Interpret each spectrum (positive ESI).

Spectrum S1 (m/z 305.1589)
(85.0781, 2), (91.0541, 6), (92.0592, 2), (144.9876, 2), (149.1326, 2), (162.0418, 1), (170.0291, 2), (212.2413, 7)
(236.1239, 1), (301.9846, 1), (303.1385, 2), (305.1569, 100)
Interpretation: Fragments with one fitting formula: 149.1326 C11H17+, 91.0541 C7H7+. Retention 11.0 min.

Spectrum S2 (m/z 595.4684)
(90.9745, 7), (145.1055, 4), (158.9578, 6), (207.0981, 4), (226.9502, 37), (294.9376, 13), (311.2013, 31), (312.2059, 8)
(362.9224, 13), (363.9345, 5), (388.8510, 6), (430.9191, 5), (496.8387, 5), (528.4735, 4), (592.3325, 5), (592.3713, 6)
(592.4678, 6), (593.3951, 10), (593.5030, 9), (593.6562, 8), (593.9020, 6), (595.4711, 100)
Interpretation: Ion formula probably C39H63O4+. This scan alone may not settle the call. Retention 9.8 min.

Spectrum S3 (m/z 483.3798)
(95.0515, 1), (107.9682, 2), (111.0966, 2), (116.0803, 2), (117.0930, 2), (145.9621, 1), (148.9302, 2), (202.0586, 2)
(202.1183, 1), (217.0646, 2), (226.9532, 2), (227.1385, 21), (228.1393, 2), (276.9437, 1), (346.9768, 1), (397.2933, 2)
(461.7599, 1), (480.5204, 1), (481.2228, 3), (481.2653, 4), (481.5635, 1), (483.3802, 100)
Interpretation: Ion formula probably C32H51O3+. This scan alone may not settle the call. Retention 9.3 min.

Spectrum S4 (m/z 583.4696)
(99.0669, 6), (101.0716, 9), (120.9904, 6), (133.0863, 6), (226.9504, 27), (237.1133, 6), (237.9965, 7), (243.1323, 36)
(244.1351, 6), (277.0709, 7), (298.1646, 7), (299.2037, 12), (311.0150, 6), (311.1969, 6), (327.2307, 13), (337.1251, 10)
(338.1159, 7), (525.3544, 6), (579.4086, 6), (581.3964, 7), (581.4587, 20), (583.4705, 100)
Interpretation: Fragments with one fitting formula: 133.0863 C6H13O3+, 101.0716 C4H9N2O+. Retention 10.2 min.

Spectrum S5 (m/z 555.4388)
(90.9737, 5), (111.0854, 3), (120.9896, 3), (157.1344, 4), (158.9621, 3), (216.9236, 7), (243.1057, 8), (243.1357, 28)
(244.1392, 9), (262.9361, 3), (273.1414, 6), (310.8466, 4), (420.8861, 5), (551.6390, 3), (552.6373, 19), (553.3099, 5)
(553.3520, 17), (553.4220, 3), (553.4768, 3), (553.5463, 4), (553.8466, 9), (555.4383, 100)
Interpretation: Ion formula probably C36H59O4+. This scan alone may not settle the call. Retention 9.7 min.

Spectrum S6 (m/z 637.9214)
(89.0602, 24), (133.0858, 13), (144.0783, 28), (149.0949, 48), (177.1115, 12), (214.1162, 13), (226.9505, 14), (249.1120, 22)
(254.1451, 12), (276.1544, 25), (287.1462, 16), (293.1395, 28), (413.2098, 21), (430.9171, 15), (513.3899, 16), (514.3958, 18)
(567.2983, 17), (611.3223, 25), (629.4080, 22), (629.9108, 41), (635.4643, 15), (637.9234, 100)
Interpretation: Fragments with one fitting formula: 133.0858 C6H13O3+, 89.0602 C4H9O2+. Retention 9.1 min.

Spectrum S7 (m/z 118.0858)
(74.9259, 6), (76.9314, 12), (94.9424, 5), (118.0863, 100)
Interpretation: Ion formula probably C5H12NO2+. Retention 12.9 min.

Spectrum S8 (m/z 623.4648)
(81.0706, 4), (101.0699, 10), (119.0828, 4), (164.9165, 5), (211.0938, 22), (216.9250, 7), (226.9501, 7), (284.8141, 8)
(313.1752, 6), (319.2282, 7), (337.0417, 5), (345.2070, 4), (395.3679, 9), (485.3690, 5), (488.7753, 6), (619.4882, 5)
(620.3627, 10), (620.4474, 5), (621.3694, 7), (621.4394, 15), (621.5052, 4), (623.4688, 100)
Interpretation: Fragments with one fitting formula: 101.0699 C4H9N2O+, 81.0706 C6H9+. Retention 9.3 min.

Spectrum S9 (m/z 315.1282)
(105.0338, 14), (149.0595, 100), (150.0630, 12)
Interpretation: Candidate ion formulas, none certain: C11H23O10+, score 0.48. Retention 13.0 min.

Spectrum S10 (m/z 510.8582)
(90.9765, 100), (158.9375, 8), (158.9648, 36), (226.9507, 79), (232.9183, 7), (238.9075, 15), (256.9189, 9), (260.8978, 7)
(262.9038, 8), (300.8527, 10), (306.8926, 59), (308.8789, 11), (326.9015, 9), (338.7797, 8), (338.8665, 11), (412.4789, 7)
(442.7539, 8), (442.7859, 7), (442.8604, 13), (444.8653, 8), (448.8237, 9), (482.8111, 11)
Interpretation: Reads as inorganic or metal-containing ion. Estimated probability 0.65. Retention 11.1 min.

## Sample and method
Species: Homo sapiens
Instrument: maXis
Study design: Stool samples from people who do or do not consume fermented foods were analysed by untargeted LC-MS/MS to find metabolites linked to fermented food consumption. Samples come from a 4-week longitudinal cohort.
Run details: material: feces
Title: Danone fermentation study
Keywords: fecal, fermentation, fermented foods
